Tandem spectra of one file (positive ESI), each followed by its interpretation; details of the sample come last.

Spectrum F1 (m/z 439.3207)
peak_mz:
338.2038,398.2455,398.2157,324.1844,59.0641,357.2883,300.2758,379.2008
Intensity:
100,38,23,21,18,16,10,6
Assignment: Ion formula probably C27H44NaO3+. Another ion of the same compound would help confirm this. Retention time: 192 s.

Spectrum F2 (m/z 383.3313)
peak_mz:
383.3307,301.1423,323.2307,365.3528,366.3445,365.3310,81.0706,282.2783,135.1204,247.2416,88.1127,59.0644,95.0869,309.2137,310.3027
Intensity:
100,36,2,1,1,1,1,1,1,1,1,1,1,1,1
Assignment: Ion formula probably C27H43O+. This spectrum alone may not be enough to confirm it. Retention time: 185 s.

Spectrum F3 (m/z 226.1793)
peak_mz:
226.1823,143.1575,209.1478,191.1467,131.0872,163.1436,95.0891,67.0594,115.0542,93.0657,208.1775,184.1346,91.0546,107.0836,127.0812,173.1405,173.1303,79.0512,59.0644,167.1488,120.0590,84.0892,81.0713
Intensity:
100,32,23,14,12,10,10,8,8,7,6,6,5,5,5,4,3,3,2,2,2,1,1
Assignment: No annotation. Retention time: 197 s.

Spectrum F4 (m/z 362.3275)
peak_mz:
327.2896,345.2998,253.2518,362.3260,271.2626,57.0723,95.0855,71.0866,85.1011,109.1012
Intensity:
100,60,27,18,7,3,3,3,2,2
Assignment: Likely the lipid MG 17:0 (C20H40O4, [M+NH4]+). Retention time: 187 s.
Peak assignments: 253.2518 C17H33O+; 271.2626 C17H35O2+ (loss of C3H9NO2); 327.2896 C20H39O3+ (loss of H2O + NH3); 345.2998 C20H41O4+ (loss of NH3); 362.3260 C20H44NO4+ precursor

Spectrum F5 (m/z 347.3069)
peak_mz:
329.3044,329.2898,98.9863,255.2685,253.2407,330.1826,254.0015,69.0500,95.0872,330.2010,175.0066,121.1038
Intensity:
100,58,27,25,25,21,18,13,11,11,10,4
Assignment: Ion formula probably C20H44O2P+. A better scan would help confirm this. Retention time: 195 s.

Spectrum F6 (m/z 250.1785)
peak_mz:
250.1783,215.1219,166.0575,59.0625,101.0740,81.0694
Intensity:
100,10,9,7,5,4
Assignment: Ion formula C13H25NNaO2+; adduct and structure open. Another ion of the same compound would help confirm this. Retention time: 197 s.

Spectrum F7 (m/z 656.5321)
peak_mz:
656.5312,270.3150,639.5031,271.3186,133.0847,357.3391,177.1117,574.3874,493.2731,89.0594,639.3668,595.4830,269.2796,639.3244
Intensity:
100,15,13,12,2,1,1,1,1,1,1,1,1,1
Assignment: Ion formula probably C34H74NO10+. Retention time: 199 s.
Peak assignments: 270.3150 C18H40N+; 639.5031 C34H71O10+ (loss of NH3); 656.5312 C34H74NO10+ precursor

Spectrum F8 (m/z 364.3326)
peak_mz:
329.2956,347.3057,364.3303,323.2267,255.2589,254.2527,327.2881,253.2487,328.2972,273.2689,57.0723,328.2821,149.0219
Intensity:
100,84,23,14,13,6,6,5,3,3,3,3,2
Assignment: Mass differences fit NH3 to 347.3057, H2O + NH3 to 329.2956. Candidate ion formulas, none certain: C22H42N3O+, score 0.95. Top candidate: [M+H]+ of C22H41N3O. Under C22H42N3O+: main product ions: 347.3057 C22H39N2O+, 329.2956 C22H37N2+. Retention time: 192 s.

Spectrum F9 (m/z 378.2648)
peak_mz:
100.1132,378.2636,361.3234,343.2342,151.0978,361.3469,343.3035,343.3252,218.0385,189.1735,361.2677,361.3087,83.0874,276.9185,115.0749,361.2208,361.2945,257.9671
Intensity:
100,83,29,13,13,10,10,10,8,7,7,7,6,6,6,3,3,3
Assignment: Ion formula probably C22H36NO4+. A better scan would help confirm this. Retention time: 188 s.
Peak assignments: 100.1132 C6H14N+; 115.0749 C6H11O2+; 378.2636 C22H36NO4+ precursor
Structure candidates for C22H35NO4 [M+H]+, most likely first: CCCCCCCCOC(=O)c1ccccc1C(=O)OCCN(CC)CC: 0.13; something else: 0.87

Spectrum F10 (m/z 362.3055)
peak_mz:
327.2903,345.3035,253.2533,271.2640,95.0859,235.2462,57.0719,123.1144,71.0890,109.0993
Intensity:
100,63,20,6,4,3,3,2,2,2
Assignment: Candidate ion formulas, none certain: C23H40NO2+, score 0.86. Top candidate: [M+H]+ of C23H39NO2. Under C23H40NO2+: fragments: 271.2640 C17H35O2+, 253.2533 C17H33O+. Retention time: 200 s.

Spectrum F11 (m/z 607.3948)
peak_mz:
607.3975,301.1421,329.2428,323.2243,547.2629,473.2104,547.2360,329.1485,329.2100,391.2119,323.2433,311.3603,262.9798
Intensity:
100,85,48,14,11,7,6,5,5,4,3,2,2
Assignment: Ion formula probably C36H56NaO6+. Retention time: 196 s.
Peak assignments: 329.2428 C20H34NaO2+; 391.2119 C22H31O6+; 607.3975 C36H56NaO6+ precursor

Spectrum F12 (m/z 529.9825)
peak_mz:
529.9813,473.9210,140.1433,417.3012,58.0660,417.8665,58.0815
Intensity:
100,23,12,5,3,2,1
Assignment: Mass differences fit C4H8 to 473.9210. Low-mass fragments fit 140.1433 C9H18N+, 58.0660 C3H8N+. Retention time: 190 s.

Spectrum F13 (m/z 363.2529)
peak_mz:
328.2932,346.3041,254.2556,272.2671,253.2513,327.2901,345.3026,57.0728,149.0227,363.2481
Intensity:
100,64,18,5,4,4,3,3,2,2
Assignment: Ion formula probably C22H35O4+. Some main peaks are unassigned, so the spectrum may be mixed. Retention time: 190 s.

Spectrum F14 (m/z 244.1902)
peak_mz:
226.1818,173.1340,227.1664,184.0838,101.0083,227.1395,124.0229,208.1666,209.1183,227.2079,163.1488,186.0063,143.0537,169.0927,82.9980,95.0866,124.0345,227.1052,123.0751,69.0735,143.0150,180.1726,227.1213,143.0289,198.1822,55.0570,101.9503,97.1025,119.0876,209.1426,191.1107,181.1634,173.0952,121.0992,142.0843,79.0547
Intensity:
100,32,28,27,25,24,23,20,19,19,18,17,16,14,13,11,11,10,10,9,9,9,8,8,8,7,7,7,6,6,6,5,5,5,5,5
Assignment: Low-mass fragments fit 95.0866 C7H11+. Retention time: 184 s.

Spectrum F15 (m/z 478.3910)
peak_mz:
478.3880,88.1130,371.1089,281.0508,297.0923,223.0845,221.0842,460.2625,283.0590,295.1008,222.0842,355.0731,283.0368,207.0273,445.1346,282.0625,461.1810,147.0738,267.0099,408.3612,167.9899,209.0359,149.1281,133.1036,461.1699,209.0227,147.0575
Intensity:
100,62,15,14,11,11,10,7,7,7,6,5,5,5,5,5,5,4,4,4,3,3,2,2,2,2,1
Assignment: Ion formula probably C29H52NO4+. Retention time: 182 s.

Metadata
Organism: Mus musculus
Treatment: high-fat diet
Strain: C57BL/6
Time: 16 weeks of age
Material: dorsal root ganglia
Project: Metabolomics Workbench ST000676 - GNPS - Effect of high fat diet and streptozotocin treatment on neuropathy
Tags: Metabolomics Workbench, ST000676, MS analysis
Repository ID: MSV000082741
